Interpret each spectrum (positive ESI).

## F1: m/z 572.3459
[[70.0660, 100](C4H8N+) [473.2773, 50](C25H37N4O5+) [169.1340, 32](C9H17N2O+) [197.1293, 25](C10H17N2O2+) [120.0813, 16](C8H10N+) [217.1343, 15](C13H17N2O+) [376.2243, 13](C20H30N3O4+) [572.3445, 11](C30H46N5O6+ precursor) [245.1293, 10](C14H17N2O2+) [72.0816, 10](C4H10N+) [279.1703, 7] [126.0553, 7](C6H8NO2+) [98.0607, 4](C5H8NO+)]
Interpretation: Tentatively CC(C)CC(NC(=O)C(Cc1ccccc1)NC(=O)C1CCCN1C(=O)C1CCCN1C(=O)C(N)C(C)C)C(=O)O or a related isomer (C30H45N5O6, [M+H]+). Class: Polypeptides. Estimated probability 0.50. tR 7.7 min.
Structure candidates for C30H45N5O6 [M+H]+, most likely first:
  CC(C)CC(NC(=O)C(Cc1ccccc1)NC(=O)C1CCCN1C(=O)C1CCCN1C(=O)C(N)C(C)C)C(=O)O, p=0.50
  not listed, p=0.50

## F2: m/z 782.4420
[[555.3158, 100](C25H43N6O8+) [70.0660, 31](C4H8N+) [86.0972, 26](C5H12N+) [248.1249, 22](C9H18N3O5+) [308.1970, 10](C14H24N6O2+•) [458.2617, 8] [126.0555, 8](C6H8NO2+) [200.1398, 7](C9H18N3O2+) [195.1137, 7](C10H15N2O2+) [724.7264, 6] [211.1458, 6](C11H19N2O2+) [504.9875, 5] [707.4130, 5] [379.8752, 5] [423.7328, 5] [147.0770, 5](C5H11N2O3+) [72.8846, 5] [325.6903, 5] [466.1048, 5]]
Interpretation: Tentatively CCC(C)C(NC(=O)C(N)CC(N)=O)C(=O)N1CCCC1C(=O)N1CCCC1C(=O)NC(CC(C)C)C(=O)NC(C(=O)NC(CCC(N)=O)C(=O)O)C(C)O or a related isomer (C35H59N9O11, [M+H]+). Class: Polypeptides. Estimated probability 0.52. tR 7.7 min.

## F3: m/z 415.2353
[[70.0660, 100](C4H8N+) [302.1506, 79](C16H20N3O3+) [119.0862, 58](C9H11+) [86.0973, 26](C5H12N+) [116.0711, 23](C5H10NO2+) [109.0766, 21](C6H9N2+) [415.2355, 20](C22H31N4O4+ precursor) [211.1449, 15](C11H19N2O2+) [205.0978, 12](C11H13N2O2+) [183.1498, 12](C10H19N2O+) [188.0709, 9](C11H10NO2+) [84.0815, 7](C5H10N+) [273.1239, 6](C15H17N2O3+)]
Interpretation: Tentatively CCC(C)C(N)C(=O)N1CCCC1C(=O)NC(Cc1c[nH]c2ccccc12)C(=O)O or a related isomer (C22H30N4O4, [M+H]+). Class: Carboxylic acids and derivatives. Estimated probability 0.51. tR 7.7 min.

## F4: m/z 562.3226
[[562.3230, 100](C26H45N5NaO7+ precursor) [70.0660, 34](C4H8N+) [461.2752, 31](C22H38N4NaO5+) [415.2689, 29] [229.1553, 26](C11H21N2O3+) [500.3230, 20](C25H43N5NaO4+) [348.1908, 19](C16H27N3NaO4+) [86.0971, 10](C5H12N+) [104.0534, 10] [518.2987, 3] [544.3138, 3](C26H43N5NaO6+) [120.0813, 3](C8H10N+) [221.0930, 3](C11H13N2O3+) [185.0926, 2](C8H13N2O3+) [458.9143, 2] [280.8432, 2] [508.2744, 2] [280.8588, 2] [183.1501, 2](C10H19N2O+) [505.8799, 2] [393.1531, 2] [135.1001, 2]]
Interpretation: Tentatively CCC(C)C(N)C(=O)N1CCCC1C(=O)N1CCCC1C(=O)NC(CC(C)C)C(=O)NC(C(=O)O)C(C)O or a related isomer (C26H45N5O7, [M+Na]+). Class: Polypeptides. Estimated probability 0.52. tR 7.7 min.
Structure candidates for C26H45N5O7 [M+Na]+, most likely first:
  CCC(C)C(N)C(=O)N1CCCC1C(=O)N1CCCC1C(=O)NC(CC(C)C)C(=O)NC(C(=O)O)C(C)O, p=0.26
  CCC(C)C(N)C(=O)N1CCCC1C(=O)N1CCCC1C(=O)NC(C(=O)NC(C(=O)O)C(C)O)C(C)CC (in silico), p=0.05
  CC(C)CC(N)C(=O)N1CCCC1C(=O)N1CCCC1C(=O)NC(CC(C)C)C(=O)NC(C(=O)O)C(C)O (in silico), p=0.03
  CCC(C)C(NC(=O)C1CCCN1C(=O)C1CCCN1C(=O)C(N)CC(C)C)C(=O)NC(C(=O)O)C(C)O (in silico), p=0.03
  not listed, p=0.63

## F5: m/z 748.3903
[[70.0660, 100](C4H8N+) [136.0762, 93](C8H10NO+) [328.2239, 75](C16H30N3O4+) [169.1344, 58](C9H17N2O+) [197.1295, 50](C10H17N2O2+) [72.0816, 50](C4H10N+) [292.1300, 39](C14H18N3O4+) [181.0976, 31](C9H13N2O2+) [421.1727, 23] [231.1706, 15](C11H23N2O3+) [244.1667, 13](C11H22N3O3+) [241.0825, 8](C10H13N2O5+) [743.9239, 8] [457.2696, 8] [275.1032, 8](C14H15N2O4+) [338.1339, 7] [713.8287, 7] [308.8785, 7] [470.9927, 7] [431.4754, 7] [86.0970, 7](C5H12N+) [209.0927, 7](C10H13N2O3+)]
Interpretation: Tentatively CC(C)CC(NC(=O)C(NC(=O)C1CCCN1C(=O)C(CCC(=O)O)NC(=O)C(CCC(N)=O)NC(=O)C(N)Cc1ccc(O)cc1)C(C)C)C(=O)O or a related isomer (C35H53N7O11, [M+H]+). Class: Carboxylic acids and derivatives. Estimated probability 0.53. tR 7.7 min.
Structure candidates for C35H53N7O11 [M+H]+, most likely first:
  CC(C)CC(NC(=O)C(NC(=O)C1CCCN1C(=O)C(CCC(=O)O)NC(=O)C(CCC(N)=O)NC(=O)C(N)Cc1ccc(O)cc1)C(C)C)C(=O)O, p=0.53
  not listed, p=0.47

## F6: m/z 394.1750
[[183.1499, 100](C10H19N2O+) [70.0660, 84](C4H8N+) [212.1036, 37](C9H14N3O3+) [394.1751, 35](C20H25N3NaO4+ precursor) [297.1216, 25](C15H18N2NaO3+) [263.1399, 18](C14H19N2O3+) [86.0973, 17](C5H12N+) [114.0921, 16](C6H12NO+) [195.0772, 15](C9H11N2O3+) [167.0819, 12](C8H11N2O2+) [184.1088, 10](C8H14N3O2+) [84.0815, 6](C5H10N+) [247.1114, 5] [297.1925, 5] [120.0813, 5](C8H10N+) [104.0535, 5] [311.1009, 4](C15H16N2NaO4+)]
Interpretation: Likely formula C20H25N3O4 ([M+Na]+, ion C20H25N3NaO4+). This scan alone may not settle the call. Estimated probability 0.71. tR 7.7 min.

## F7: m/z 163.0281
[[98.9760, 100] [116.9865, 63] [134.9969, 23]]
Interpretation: Likely inorganic or metal-containing ion. Estimated probability 0.80. tR 7.7 min.

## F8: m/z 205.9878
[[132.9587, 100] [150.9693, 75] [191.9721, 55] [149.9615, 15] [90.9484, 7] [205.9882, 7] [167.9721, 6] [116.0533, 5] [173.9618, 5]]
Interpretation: Likely inorganic or metal-containing ion. Estimated probability 0.80. tR 7.7 min.

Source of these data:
Organism or sample type: Bacillus amyloliquefaciens
MS platform: Q Exactive
Preparation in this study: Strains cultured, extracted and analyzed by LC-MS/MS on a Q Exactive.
Strain: GZYCT-4
Data set: Tiny Earth JGI strains Batch 1
Accession: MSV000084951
